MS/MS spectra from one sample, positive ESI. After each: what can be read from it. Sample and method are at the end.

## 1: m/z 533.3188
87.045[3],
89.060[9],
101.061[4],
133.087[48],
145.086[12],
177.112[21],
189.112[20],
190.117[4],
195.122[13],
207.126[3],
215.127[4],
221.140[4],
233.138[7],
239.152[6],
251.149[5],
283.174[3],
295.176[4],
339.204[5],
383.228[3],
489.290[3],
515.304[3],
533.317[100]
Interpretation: Ion C23H49O13+, likely [M+H]+ of C23H48O13; structure open. Confidence 0.80. It comes off at 160 s.
Peaks: 533.317 C23H49O13+ (precursor); 515.304 C23H47O12+ (loss of H2O); 489.290 C21H45O12+ (loss of C2H4O); 383.228 C17H35O9+; 339.204 C15H31O8+; 295.176 C13H27O7+; 283.174 C12H27O7+; 251.149 C11H23O6+; 239.152 C10H23O6+; 233.138 C11H21O5+; 221.140 C10H21O5+; 215.127 C11H19O4+; 195.122 C8H19O5+; 189.112 C9H17O4+; 177.112 C8H17O4+; 145.086 C7H13O3+; 133.087 C6H13O3+; 101.061 C5H9O2+; 89.060 C4H9O2+; 87.045 C4H7O2+
Candidates for C23H48O13 [M+H]+, with the chance of each: OCCOCCOCCOCCOCCOCC(O)COCCOCCOCCOCCOCCO (in silico) (0.05); OCCOCCOCCOCCOCCOCCOCC(O)COCCOCCOCCOCCO (in silico) (0.03); OCCOCCOCCOCC(COCCOCCO)(COCCOCCO)COCCOCCO (0.03); none of these (0.89)

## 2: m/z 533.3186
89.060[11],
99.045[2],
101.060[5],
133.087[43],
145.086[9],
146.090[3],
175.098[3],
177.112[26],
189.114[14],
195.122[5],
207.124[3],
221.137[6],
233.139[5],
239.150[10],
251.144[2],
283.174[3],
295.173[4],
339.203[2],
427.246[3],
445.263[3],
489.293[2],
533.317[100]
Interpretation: Ion C23H49O13+, likely [M+H]+ of C23H48O13; structure open. Confidence 0.79. It comes off at 161 s.
Peaks: 533.317 C23H49O13+ (precursor); 489.293 C21H45O12+ (loss of C2H4O); 445.263 C19H41O11+ (loss of C4H8O2); 339.203 C15H31O8+; 295.173 C13H27O7+; 283.174 C12H27O7+; 251.144 C18H19O+; 239.150 C10H23O6+; 233.139 C11H21O5+; 221.137 C10H21O5+; 207.124 C9H19O5+; 195.122 C8H19O5+; 189.114 C9H17O4+; 177.112 C8H17O4+; 175.098 C8H15O4+; 145.086 C7H13O3+; 133.087 C6H13O3+; 101.060 C5H9O2+; 99.045 C5H7O2+; 89.060 C4H9O2+
Candidates for C23H48O13 [M+H]+, with the chance of each: OCCOCCOCCOCCOCCOCC(O)COCCOCCOCCOCCOCCO (in silico) (0.05); OCCOCCOCCOCCOCCOCCOCC(O)COCCOCCOCCOCCO (in silico) (0.03); OCCOCCOCCOCC(COCCOCCO)(COCCOCCO)COCCOCCO (0.03); none of these (0.89)

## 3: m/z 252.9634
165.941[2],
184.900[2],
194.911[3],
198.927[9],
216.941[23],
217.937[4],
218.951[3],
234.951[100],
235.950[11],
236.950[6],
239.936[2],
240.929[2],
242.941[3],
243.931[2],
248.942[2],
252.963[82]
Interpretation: Reads as inorganic or metal-containing ion. Confidence 0.80. It comes off at 168 s.

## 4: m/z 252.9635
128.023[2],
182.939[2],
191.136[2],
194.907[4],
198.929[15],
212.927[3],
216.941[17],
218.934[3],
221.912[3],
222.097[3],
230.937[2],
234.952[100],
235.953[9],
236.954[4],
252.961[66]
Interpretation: Reads as inorganic or metal-containing ion. Confidence 0.80. It comes off at 169 s.

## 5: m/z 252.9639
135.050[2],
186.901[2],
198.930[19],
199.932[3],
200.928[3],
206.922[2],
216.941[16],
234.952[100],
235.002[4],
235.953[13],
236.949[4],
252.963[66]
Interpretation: Reads as inorganic or metal-containing ion. Confidence 0.80. It comes off at 171 s.

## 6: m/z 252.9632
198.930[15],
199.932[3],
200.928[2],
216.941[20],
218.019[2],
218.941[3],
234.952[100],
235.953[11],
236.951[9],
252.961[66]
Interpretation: Reads as inorganic or metal-containing ion. Confidence 0.80. It comes off at 173 s.

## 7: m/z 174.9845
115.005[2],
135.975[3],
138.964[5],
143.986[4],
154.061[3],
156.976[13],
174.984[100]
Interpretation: Reads as inorganic or metal-containing ion. This scan alone may not settle the call. Confidence 0.76. It comes off at 177 s.

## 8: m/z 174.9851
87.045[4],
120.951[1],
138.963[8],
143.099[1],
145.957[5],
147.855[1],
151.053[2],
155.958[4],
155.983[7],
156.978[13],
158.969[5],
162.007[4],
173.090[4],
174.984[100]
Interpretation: Reads as inorganic or metal-containing ion. This scan alone may not settle the call. Confidence 0.77. It comes off at 178 s.

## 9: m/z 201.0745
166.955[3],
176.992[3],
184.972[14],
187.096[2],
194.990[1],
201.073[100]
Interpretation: Reads as inorganic or metal-containing ion. This scan alone may not settle the call. Confidence 0.77. It comes off at 184 s.

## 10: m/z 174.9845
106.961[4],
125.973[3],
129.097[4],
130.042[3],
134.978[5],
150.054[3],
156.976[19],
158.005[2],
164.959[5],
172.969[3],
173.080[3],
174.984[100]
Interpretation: Reads as inorganic or metal-containing ion. This scan alone may not settle the call. Confidence 0.74. It comes off at 184 s.

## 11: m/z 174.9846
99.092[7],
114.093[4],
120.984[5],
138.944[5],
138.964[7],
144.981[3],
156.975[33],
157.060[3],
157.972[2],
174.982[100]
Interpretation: Reads as inorganic or metal-containing ion. This scan alone may not settle the call. Confidence 0.75. It comes off at 188 s.

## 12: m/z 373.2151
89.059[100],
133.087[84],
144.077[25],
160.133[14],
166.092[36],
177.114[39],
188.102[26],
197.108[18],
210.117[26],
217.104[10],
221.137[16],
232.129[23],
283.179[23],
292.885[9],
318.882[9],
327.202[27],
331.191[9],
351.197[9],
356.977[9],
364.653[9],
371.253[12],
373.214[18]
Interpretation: Reads as magnesium adduct ion (MgC11H33N4O8+). Confidence 0.58. It comes off at 189 s.

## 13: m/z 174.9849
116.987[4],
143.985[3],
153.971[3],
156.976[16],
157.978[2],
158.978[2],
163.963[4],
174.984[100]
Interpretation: Reads as inorganic or metal-containing ion. This scan alone may not settle the call. Confidence 0.76. It comes off at 191 s.

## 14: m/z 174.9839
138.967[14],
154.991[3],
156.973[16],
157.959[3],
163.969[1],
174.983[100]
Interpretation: Reads as inorganic or metal-containing ion. Confidence 0.80. It comes off at 192 s.

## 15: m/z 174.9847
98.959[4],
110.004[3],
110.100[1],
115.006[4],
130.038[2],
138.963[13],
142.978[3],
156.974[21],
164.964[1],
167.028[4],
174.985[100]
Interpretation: Reads as inorganic or metal-containing ion. This scan alone may not settle the call. Confidence 0.74. It comes off at 194 s.

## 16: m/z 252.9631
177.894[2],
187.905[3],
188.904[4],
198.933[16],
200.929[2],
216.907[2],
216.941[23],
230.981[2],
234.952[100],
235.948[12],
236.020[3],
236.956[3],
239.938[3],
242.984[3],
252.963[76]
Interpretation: Reads as inorganic or metal-containing ion. Confidence 0.80. It comes off at 208 s.

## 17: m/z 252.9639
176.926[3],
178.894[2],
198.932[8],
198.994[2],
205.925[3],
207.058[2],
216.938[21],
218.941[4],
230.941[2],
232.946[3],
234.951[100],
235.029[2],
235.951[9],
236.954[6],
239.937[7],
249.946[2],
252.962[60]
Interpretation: Reads as inorganic or metal-containing ion. Confidence 0.80. It comes off at 209 s.

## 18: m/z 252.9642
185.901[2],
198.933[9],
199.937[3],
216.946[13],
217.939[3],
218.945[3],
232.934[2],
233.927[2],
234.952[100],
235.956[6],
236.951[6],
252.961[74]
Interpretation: Reads as inorganic or metal-containing ion. Confidence 0.80. It comes off at 212 s.

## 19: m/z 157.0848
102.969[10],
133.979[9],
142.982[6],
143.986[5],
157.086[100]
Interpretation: Ion formula probably C6H14NaO3+. This scan alone may not settle the call. It comes off at 234 s.

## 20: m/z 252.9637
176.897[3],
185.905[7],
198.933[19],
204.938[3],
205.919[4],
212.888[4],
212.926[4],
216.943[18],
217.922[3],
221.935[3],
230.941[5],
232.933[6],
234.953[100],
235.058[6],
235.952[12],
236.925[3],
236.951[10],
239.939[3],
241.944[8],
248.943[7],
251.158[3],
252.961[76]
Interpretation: Reads as inorganic or metal-containing ion. Confidence 0.80. It comes off at 235 s.

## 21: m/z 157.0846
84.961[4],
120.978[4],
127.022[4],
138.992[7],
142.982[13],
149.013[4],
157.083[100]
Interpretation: Ion formula probably C6H14NaO3+. This scan alone may not settle the call. It comes off at 237 s.

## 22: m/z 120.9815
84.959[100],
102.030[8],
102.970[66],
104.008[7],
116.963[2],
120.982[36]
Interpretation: Reads as inorganic or metal-containing ion. This scan alone may not settle the call. Confidence 0.76. It comes off at 238 s.

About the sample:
Species: Homo sapiens
Acquired on: maXis
Preparation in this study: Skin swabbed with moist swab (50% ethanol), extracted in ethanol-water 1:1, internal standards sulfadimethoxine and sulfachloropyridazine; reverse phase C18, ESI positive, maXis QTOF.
Extract: ethanol-water 1:1
Method: C18 reverse phase, ESI positive, maXis
Clinical group: healthy
Material: facial skin swab
Data set: Shiseido skin samples
Repository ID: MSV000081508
